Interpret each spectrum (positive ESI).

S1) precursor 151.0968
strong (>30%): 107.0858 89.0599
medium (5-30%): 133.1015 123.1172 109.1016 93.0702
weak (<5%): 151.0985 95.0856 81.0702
[M+H]+ of C6H14O4, probably Triethylene glycol, OCCOCCOCCO. Likely class: Organooxygen compounds. RT = 76 s Collision energy 30.
Structure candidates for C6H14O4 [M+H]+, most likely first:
  Triethylene glycol, OCCOCCOCCO: 0.77
  other: 0.23
Assigned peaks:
  151.0985 precursor
  89.0599 C4H9O2+ from *CCOCCO

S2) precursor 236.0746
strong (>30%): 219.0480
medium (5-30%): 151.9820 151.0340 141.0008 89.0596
Tentative composition C12H14NO2S+. RT = 78 s Collision energy 30.
Assigned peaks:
  219.0480 C12H11O2S+ (NH3 lost)
  141.0008 C6H5O2S+ (C6H9N lost)

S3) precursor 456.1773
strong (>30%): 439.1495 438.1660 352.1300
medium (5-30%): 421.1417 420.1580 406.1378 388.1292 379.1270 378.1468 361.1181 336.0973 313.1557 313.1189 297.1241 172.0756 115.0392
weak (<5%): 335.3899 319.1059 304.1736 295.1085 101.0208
Losses from the precursor: NH3 to 439.1495, H2O to 438.1660. Fragments with one fitting formula: 172.0756 C11H10NO+, 115.0392 C5H7O3+. Tentative formulas, best first: C20H32ClNNaO7+ (74% of fragment height). RT = 70 s Collision energy 30.

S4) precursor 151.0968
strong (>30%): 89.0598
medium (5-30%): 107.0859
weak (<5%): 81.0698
[M+H]+ of C6H14O4, probably Triethylene glycol, OCCOCCOCCO. Likely class: Organooxygen compounds. RT = 72 s Collision energy 30.
Structure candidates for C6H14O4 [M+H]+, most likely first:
  Triethylene glycol, OCCOCCOCCO: 0.77
  other: 0.23
Assigned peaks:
  89.0598 C4H9O2+ from *CCOCCO

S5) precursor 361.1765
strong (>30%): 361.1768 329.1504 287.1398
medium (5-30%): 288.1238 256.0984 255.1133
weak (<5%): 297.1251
Tentative composition C19H25N2O5+. This scan alone may not settle the call. RT = 68 s Collision energy 30.
Assigned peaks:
  361.1768 precursor
  329.1504 C18H21N2O4+ (CH4O lost)
  288.1238 C16H18NO4+ (C3H7NO lost)
  287.1398 C16H19N2O3+ (C3H6O2 lost)
  256.0984 C15H14NO3+
  255.1133 C15H15N2O2+

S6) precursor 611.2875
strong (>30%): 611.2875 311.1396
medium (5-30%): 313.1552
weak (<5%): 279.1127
Likely formula C35H38N4O6 ([M+H]+, ion C35H39N4O6+). Likely class: Tetrapyrroles and derivatives. RT = 74 s Collision energy 30.
Structure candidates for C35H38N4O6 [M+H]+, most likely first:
  C=CC1=C(C)C(C=c2[nH]c(=Cc3[nH]c(C=C4NC(=O)C(C)=C4C=C)c(C)c3CCC(=O)OC)c(CCC(=O)OC)c2C)=NC1=O: 0.30
  C=CC1=C(C)C(=O)NC1=Cc1[nH]c(C=c2[nH]c(=CC3=NC(=O)C(C)=C3C=C)c(C)c2CCC(=O)OC)c(CCC(=O)OC)c1C: 0.05
  C=CC1=C(C)C(C=C2NC(=O)C(CCC(=O)OC)=C2C)=NC1=Cc1[nH]c(C=C2NC(=O)C(CCC(=O)OC)=C2C)c(C=C)c1C: 0.05
  other: 0.60
Assigned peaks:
  611.2875 precursor
  313.1552 C18H21N2O3+
  311.1396 C18H19N2O3+
  279.1127 C17H15N2O2+

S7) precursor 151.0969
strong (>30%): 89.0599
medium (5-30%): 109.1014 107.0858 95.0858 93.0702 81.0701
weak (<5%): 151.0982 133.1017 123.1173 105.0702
[M+H]+ of C6H14O4, probably Triethylene glycol, OCCOCCOCCO. Likely class: Organooxygen compounds. RT = 69 s Collision energy 30.
Structure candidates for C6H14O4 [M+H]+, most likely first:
  Triethylene glycol, OCCOCCOCCO: 0.77
  other: 0.23
Assigned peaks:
  151.0982 precursor
  89.0599 C4H9O2+ from *CCOCCO

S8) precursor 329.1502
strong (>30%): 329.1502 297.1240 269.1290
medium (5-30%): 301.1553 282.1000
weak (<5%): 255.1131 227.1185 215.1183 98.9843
Likely formula C18H20N2O4 ([M+H]+, ion C18H21N2O4+). RT = 73 s Collision energy 30.
Assigned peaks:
  329.1502 precursor
  301.1553 C17H21N2O3+ (CO lost)
  297.1240 C17H17N2O3+ (CH4O lost)
  282.1000 C16H14N2O3+•
  269.1290 C16H17N2O2+ (C2H4O2 lost)
  255.1131 C15H15N2O2+ (C3H6O2 lost)
  227.1185 C14H15N2O+
  215.1183 C13H15N2O+

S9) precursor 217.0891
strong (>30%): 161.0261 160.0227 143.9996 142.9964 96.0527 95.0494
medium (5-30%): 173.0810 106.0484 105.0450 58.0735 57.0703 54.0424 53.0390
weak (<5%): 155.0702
Probably not a sample metabolite as such: magnesium adduct ion, MgC4H16N3O4Na+. RT = 69 s Collision energy 30.

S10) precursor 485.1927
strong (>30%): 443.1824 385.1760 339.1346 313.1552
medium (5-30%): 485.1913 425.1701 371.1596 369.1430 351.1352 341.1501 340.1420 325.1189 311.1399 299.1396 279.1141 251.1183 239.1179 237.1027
Tentative composition C25H29N2O8+. RT = 75 s Collision energy 30.
Assigned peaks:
  485.1913 precursor
  443.1824 C23H27N2O7+ (C2H2O lost)
  385.1760 C21H25N2O5+
  351.1352 C20H19N2O4+
  341.1501 C19H21N2O4+
  339.1346 C19H19N2O4+
  325.1189 C18H17N2O4+
  313.1552 C18H21N2O3+
  311.1399 C18H19N2O3+
  299.1396 C17H19N2O3+
  279.1141 C17H15N2O2+
  251.1183 C16H15N2O+
  239.1179 C15H15N2O+
  237.1027 C15H13N2O+

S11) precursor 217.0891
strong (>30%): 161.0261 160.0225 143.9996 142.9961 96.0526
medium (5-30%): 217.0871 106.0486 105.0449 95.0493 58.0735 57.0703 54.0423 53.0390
Probably not a sample metabolite as such: magnesium adduct ion, MgC4H16N3O4Na+. RT = 75 s Collision energy 30.

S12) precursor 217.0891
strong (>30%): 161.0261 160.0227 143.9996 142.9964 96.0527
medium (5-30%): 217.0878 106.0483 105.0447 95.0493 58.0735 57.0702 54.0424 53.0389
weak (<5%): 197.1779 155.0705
Probably not a sample metabolite as such: magnesium adduct ion, MgC4H16N3O4Na+. RT = 79 s Collision energy 30.

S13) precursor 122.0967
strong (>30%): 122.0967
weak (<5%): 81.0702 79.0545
Ion formula C8H12N+; adduct and structure open. This scan alone may not settle the call. RT = 77 s Collision energy 30.
Assigned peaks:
  122.0967 precursor
  81.0702 C6H9+ (C2H3N lost)
  79.0545 C6H7+ (C2H5N lost)

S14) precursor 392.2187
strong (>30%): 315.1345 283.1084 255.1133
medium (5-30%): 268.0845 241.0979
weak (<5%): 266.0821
Tentative formulas, best first: C20H30N3O5+ (28% of fragment height). RT = 73 s Collision energy 30.

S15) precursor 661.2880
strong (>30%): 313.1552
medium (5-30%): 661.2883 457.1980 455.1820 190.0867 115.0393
Fragments with one fitting formula: 115.0393 C5H7O3+. RT = 76 s Collision energy 30.

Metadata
Species: Homo sapiens
Mass spectrometer: Thermo Q Exactive Plus Orbitrap
Run details: time: time point 3; method: HILIC, positive mode; material: jejunum lumen supernatant; factor: Time point 3
Study: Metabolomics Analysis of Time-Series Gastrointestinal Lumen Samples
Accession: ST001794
